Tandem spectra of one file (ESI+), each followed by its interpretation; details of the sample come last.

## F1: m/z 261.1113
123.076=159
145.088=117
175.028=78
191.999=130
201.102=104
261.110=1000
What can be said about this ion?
Tentative composition C13H18NaO4+. A better scan would help confirm this. Retention 4.1 min.

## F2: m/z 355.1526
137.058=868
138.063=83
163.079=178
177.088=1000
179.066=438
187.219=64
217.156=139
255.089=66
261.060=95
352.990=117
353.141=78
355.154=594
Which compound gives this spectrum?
The ion is C21H23O5+. A better scan would help confirm this. Much of the strong signal is not assigned to this ion. Retention 4.2 min.

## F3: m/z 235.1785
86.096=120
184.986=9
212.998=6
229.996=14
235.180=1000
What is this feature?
Tentative composition C14H23N2O+. A better scan would help confirm this. (p = 0.60). Retention 3.6 min.
Peak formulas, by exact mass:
- m/z 86.096 C5H12N+
- m/z 235.180 C14H23N2O+ precursor

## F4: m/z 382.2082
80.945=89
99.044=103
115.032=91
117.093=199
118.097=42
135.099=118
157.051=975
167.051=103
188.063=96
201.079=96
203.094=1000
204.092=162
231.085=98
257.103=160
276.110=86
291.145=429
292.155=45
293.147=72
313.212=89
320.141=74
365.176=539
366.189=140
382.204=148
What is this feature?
The ion is C16H32NO9+. A better scan would help confirm this. Retention 4.0 min.

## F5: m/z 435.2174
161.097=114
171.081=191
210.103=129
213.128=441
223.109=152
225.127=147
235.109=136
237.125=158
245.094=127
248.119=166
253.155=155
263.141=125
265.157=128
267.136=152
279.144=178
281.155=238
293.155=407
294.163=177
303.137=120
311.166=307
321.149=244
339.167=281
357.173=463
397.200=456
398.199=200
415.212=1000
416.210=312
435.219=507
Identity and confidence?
Tentatively Triamcinolone acetonide, CC1(C)OC2CC3C4CCC5=CC(=O)C=CC5(C)C4(F)C(O)CC3(C)C2(C(=O)CO)O1 (C24H31FO6, [M+H]+). (p = 0.67). Retention 4.3 min.
Ranked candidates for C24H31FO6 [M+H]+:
- Triamcinolone acetonide, CC1(C)OC2CC3C4CCC5=CC(=O)C=CC5(C)C4(F)C(O)CC3(C)C2(C(=O)CO)O1, p=0.67
- not listed, p=0.33
Peak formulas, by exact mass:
- m/z 237.125 C17H17O+
- m/z 248.119 C15H17FO2+•
- m/z 265.157 C19H21O+
- m/z 267.136 C18H19O2+
- m/z 293.155 C17H22FO3+
- m/z 357.173 C18H26FO6+
- m/z 415.212 C24H31O6+
- m/z 435.219 C24H32FO6+ precursor

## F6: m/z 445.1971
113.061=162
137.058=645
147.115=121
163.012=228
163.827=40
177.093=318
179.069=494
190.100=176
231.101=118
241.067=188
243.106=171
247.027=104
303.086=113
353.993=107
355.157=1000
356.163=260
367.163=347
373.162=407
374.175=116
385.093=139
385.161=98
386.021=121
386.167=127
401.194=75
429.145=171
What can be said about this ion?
Tentative composition C23H29N2O7+. A better scan would help confirm this. Retention 3.7 min.

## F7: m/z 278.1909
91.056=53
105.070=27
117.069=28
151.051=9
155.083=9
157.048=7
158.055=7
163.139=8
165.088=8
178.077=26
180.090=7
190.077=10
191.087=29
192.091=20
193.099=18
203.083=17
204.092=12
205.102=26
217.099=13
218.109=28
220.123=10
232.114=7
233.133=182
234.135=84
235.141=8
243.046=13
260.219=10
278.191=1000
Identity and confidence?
The ion is C20H24N+. A better scan would help confirm this. (p = 0.98). Retention 4.2 min.
Peak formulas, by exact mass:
- m/z 105.070 C8H9+
- m/z 117.069 C9H9+
- m/z 178.077 C14H10+•
- m/z 205.102 C16H13+
- m/z 218.109 C17H14+•
- m/z 233.133 C18H17+
- m/z 278.191 C20H24N+ precursor

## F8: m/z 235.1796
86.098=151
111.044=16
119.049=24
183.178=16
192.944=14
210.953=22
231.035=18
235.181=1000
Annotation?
The ion is C14H23N2O+. A better scan would help confirm this. Retention 3.7 min.

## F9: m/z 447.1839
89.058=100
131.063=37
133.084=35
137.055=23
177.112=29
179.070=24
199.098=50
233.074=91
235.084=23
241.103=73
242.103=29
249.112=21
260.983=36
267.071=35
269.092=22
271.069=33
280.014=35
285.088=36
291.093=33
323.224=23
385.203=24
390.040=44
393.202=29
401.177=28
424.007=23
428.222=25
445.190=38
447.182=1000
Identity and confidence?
Tentative composition C20H31O11+. A better scan would help confirm this. Retention 3.4 min.

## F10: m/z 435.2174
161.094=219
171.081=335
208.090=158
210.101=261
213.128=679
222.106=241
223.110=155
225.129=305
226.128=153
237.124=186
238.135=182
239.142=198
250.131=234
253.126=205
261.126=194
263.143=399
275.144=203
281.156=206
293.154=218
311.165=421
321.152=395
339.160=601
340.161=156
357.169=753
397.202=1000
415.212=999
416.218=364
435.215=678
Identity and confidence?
Tentatively Triamcinolone acetonide, CC1(C)OC2CC3C4CCC5=CC(=O)C=CC5(C)C4(F)C(O)CC3(C)C2(C(=O)CO)O1 (C24H31FO6, [M+H]+). (p = 0.69). Retention 4.3 min.
Ranked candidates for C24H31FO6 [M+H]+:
- Triamcinolone acetonide, CC1(C)OC2CC3C4CCC5=CC(=O)C=CC5(C)C4(F)C(O)CC3(C)C2(C(=O)CO)O1, p=0.69
- not listed, p=0.31
Peak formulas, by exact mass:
- m/z 208.090 C12H13FO2+•
- m/z 222.106 C13H15FO2+•
- m/z 223.110 C16H15O+
- m/z 239.142 C17H19O+
- m/z 263.143 C16H20FO2+
- m/z 275.144 C17H20FO2+
- m/z 281.156 C16H22FO3+
- m/z 293.154 C17H22FO3+
- m/z 415.212 C24H31O6+
- m/z 435.215 C24H32FO6+ precursor

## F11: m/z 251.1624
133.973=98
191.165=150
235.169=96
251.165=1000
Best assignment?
Tentative composition C15H23O3+. A better scan would help confirm this. Retention 4.0 min.

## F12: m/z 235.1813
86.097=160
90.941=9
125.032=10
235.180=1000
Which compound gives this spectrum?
Tentative composition C14H23N2O+. (p = 0.62). Retention 4.5 min.
Peak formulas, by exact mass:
- m/z 86.097 C5H12N+
- m/z 235.180 C14H23N2O+ precursor

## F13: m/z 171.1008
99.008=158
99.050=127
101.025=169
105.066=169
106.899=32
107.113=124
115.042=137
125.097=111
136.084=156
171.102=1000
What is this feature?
Likely formula C9H14O3 ([M+H]+, ion C9H15O3+). Retention 4.2 min.

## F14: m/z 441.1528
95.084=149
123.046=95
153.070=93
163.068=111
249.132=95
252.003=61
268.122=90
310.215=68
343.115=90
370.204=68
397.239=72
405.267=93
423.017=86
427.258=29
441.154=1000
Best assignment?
Tentative composition C22H26NaO8+. A better scan would help confirm this. Retention 3.8 min.

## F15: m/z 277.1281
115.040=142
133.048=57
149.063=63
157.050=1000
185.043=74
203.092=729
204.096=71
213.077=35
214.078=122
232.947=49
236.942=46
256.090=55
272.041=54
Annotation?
Tentatively Triethyl citrate, CCOC(=O)CC(O)(CC(=O)OCC)C(=O)OCC (C12H20O7, [M+H]+). A better scan would help confirm this. (p = 0.66). Retention 3.9 min.
Ranked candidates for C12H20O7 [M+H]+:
- Triethyl citrate, CCOC(=O)CC(O)(CC(=O)OCC)C(=O)OCC, p=0.66
- not listed, p=0.34
Peak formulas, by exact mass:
- m/z 157.050 C7H9O4+
- m/z 203.092 C9H15O5+

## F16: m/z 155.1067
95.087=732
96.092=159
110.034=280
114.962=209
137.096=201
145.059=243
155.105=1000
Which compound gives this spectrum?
Likely formula C9H14O2 ([M+H]+, ion C9H15O2+). A better scan would help confirm this. (p = 0.87). Retention 3.8 min.
Ranked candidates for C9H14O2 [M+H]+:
- Octahydrocoumarin, trans-(-)-, O=C1CCC2CCCCC2O1, p=0.27
- 5-pent-1-enyloxolan-2-one, CCCC=CC1CCC(=O)O1, p=0.15
- 5-(3-methylbut-1-enyl)oxolan-2-one, CC(C)C=CC1CCC(=O)O1, p=0.04
- not listed, p=0.54
Peak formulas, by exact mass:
- m/z 95.087 C7H11+
- m/z 137.096 C9H13O+
- m/z 155.105 C9H15O2+ precursor

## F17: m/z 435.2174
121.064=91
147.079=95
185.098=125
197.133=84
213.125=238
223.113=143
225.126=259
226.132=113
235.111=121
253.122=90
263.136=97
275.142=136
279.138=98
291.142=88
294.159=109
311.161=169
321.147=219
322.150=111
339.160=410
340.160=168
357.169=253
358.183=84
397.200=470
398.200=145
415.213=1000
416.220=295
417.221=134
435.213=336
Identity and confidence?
Tentatively Triamcinolone acetonide, CC1(C)OC2CC3C4CCC5=CC(=O)C=CC5(C)C4(F)C(O)CC3(C)C2(C(=O)CO)O1 (C24H31FO6, [M+H]+). (p = 0.69). Retention 4.3 min.
Ranked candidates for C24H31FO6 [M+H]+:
- Triamcinolone acetonide, CC1(C)OC2CC3C4CCC5=CC(=O)C=CC5(C)C4(F)C(O)CC3(C)C2(C(=O)CO)O1, p=0.69
- not listed, p=0.31
Peak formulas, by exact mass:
- m/z 121.064 C8H9O+
- m/z 147.079 C10H11O+
- m/z 185.098 C10H14FO2+
- m/z 225.126 C16H17O+
- m/z 235.111 C17H15O+
- m/z 279.138 C16H20FO3+
- m/z 294.159 C20H22O2+•
- m/z 311.161 C20H23O3+
- m/z 415.213 C24H31O6+
- m/z 416.220 C24H32O6+•
- m/z 435.213 C24H32FO6+ precursor

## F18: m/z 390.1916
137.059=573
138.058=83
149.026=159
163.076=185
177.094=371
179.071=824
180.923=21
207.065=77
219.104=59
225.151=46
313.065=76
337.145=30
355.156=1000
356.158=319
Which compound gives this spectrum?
Tentatively Tetrahydrocurcumin, COc1cc(CCC(=O)CC(=O)CCc2ccc(O)c(OC)c2)ccc1O (C21H24O6, [M+NH4]+). Class: Diarylheptanoids. (p = 0.64). Retention 4.3 min.
Ranked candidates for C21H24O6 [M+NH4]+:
- Tetrahydrocurcumin, COc1cc(CCC(=O)CC(=O)CCc2ccc(O)c(OC)c2)ccc1O, p=0.64
- COc1ccc(CCC(=O)CC(=O)CCc2ccc(O)c(OC)c2)cc1O, p=0.13
- 1,7-bis(3-hydroxy-4-methoxyphenyl)heptane-3,5-dione, COc1ccc(CCC(=O)CC(=O)CCc2ccc(OC)c(O)c2)cc1O, p=0.09
- COc1cc(CCC(=O)CC(=O)CCc2ccc(O)c(CO)c2)ccc1O, p=0.03
- not listed, p=0.11
Peak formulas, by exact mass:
- m/z 137.059 C8H9O2+
- m/z 163.076 C10H11O2+
- m/z 179.071 C10H11O3+
- m/z 207.065 C11H11O4+
- m/z 355.156 C21H23O5+

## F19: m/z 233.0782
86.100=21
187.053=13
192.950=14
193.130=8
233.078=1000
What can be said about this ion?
Tentative composition C11H14NaO4+. A better scan would help confirm this. Retention 3.4 min.

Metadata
Organism: Homo sapiens
Acquired on: maXis
Preparation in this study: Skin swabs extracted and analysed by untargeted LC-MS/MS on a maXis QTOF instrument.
Material: skin swab
Clinical group: psoriasis
Title: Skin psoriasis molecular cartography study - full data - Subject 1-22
